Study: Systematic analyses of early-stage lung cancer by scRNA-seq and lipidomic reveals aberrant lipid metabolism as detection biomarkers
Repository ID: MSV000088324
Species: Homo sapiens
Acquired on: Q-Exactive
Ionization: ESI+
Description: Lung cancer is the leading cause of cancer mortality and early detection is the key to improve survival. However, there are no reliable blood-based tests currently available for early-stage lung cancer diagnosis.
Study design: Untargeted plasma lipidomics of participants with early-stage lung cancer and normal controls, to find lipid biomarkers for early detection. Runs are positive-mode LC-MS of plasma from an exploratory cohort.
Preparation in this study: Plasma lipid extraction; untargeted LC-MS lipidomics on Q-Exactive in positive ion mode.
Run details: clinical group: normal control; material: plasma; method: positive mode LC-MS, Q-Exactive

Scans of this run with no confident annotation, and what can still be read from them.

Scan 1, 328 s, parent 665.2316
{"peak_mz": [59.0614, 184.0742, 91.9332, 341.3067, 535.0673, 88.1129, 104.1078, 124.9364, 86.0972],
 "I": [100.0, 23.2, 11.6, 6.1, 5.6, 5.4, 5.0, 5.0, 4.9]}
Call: Small ions: 88.1129 C5H14N+, 59.0614 C2H7N2+. Formula: undetermined. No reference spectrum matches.

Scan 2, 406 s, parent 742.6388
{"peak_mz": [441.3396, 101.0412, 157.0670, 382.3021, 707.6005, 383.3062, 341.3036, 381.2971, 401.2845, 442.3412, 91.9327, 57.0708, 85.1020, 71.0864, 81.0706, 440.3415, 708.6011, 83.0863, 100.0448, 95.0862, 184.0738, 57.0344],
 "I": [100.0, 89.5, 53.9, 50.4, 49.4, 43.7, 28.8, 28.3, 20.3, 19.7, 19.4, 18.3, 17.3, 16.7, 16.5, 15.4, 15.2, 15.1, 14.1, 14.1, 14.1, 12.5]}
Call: Small ions: 95.0862 C7H11+, 85.1020 C6H13+, 83.0863 C6H11+, 81.0706 C6H9+, 71.0864 C5H11+, 57.0708 C4H9+, 57.0344 C3H5O+. Formula: undetermined. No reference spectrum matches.

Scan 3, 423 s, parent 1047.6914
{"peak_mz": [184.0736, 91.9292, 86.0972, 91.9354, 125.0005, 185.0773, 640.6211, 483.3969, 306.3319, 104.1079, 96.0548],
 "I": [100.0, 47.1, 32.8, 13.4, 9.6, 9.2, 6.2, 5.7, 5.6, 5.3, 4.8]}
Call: Small ions: 104.1079 C5H14NO+, 86.0972 C5H12N+. Formula: undetermined. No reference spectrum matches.

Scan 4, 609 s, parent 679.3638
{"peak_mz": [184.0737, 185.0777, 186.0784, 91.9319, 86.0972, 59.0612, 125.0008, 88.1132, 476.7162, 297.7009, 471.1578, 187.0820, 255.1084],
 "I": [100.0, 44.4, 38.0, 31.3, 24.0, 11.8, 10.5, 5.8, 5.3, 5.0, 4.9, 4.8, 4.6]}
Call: Small ions: 88.1132 C5H14N+, 86.0972 C5H12N+, 59.0612 C2H7N2+. Formula: undetermined. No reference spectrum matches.

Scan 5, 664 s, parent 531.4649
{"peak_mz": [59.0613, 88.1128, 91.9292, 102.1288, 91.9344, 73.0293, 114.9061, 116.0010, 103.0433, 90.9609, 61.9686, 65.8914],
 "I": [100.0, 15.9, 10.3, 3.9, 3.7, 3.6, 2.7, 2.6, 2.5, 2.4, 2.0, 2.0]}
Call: Small ions: 88.1128 C5H14N+, 59.0613 C2H7N2+. Ranked ion formulas (unconfirmed): C37H59N2+ (54% of fragment height). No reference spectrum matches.

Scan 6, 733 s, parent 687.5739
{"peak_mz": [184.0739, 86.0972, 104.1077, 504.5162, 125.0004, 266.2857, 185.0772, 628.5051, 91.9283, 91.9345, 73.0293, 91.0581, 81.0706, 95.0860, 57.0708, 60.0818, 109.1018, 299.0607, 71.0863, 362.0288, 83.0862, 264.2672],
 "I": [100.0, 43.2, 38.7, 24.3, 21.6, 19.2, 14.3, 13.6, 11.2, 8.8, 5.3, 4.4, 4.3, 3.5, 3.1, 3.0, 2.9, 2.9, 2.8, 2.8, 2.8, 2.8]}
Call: Likely the lipid SM 34:0;O2 (C39H81N2O6P, [M+H-H2O]+).
Peak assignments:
- 73.0293 = C3H5O2+
- 81.0706 = C6H9+
- 86.0972 = C5H12N+
- 104.1077 = C5H14NO+
- 125.0004 = C2H6O4P+
- 266.2857 = C18H36N+
- 504.5162 = C34H66NO+

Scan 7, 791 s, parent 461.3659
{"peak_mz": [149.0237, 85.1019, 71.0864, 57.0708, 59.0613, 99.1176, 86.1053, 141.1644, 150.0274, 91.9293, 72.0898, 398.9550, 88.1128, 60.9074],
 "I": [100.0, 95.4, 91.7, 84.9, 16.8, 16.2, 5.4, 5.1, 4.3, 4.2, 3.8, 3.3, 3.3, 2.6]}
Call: [M+H]+ of C29H48O4; a weak lead is CC(C)CCCCCCCCOC(=O)c1ccccc1C(=O)OCCCCCCCC(C)C or something close to it. Class: Benzene and substituted derivatives.
Possible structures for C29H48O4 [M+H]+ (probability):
- CC(C)CCCCCCCCOC(=O)c1ccccc1C(=O)OCCCCCCCC(C)C: 0.11
- 1-O-decyl 2-O-undecyl benzene-1,2-dicarboxylate, CCCCCCCCCCCOC(=O)c1ccccc1C(=O)OCCCCCCCCCC: 0.08
- CC(C)CCCCCCCCCCOC(=O)c1ccccc1C(=O)OCCCCCC(C)C: 0.05
- 1-O-decyl 2-O-(9-methyldecyl) benzene-1,2-dicarboxylate, CCCCCCCCCCOC(=O)c1ccccc1C(=O)OCCCCCCCCC(C)C: 0.04
- 2-O-(8-methylnonyl) 1-O-undecyl benzene-1,2-dicarboxylate, CCCCCCCCCCCOC(=O)c1ccccc1C(=O)OCCCCCCCC(C)C: 0.03
- not listed: 0.69
Peak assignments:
- 57.0708 = C4H9+
- 71.0864 = C5H11+
- 85.1019 = C6H13+
- 99.1176 = C7H15+
- 141.1644 = C10H21+
- 149.0237 = C8H5O3+

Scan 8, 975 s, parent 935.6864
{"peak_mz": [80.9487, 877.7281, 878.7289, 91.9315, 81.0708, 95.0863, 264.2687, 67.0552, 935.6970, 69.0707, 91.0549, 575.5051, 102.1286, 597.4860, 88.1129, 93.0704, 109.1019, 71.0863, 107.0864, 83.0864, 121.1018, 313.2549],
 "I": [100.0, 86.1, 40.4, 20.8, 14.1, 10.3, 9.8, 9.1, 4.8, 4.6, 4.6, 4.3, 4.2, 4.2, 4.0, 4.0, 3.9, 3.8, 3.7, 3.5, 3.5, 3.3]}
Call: Small ions: 95.0863 C7H11+, 81.0708 C6H9+, 67.0552 C5H7+. Formula: undetermined. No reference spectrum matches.

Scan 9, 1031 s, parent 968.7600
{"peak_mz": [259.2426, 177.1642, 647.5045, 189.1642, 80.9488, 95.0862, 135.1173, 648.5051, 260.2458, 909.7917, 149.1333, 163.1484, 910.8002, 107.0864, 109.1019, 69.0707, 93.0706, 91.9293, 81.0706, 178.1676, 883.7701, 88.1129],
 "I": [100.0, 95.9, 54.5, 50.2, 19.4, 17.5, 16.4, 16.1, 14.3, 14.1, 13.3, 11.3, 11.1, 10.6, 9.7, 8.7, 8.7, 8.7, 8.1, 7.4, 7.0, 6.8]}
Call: Small ions: 149.1333 C11H17+, 135.1173 C10H15+, 109.1019 C8H13+, 107.0864 C8H11+, 95.0862 C7H11+, 93.0706 C7H9+, 88.1129 C5H14N+, 81.0706 C6H9+, 69.0707 C5H9+. Formula: undetermined. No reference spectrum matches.
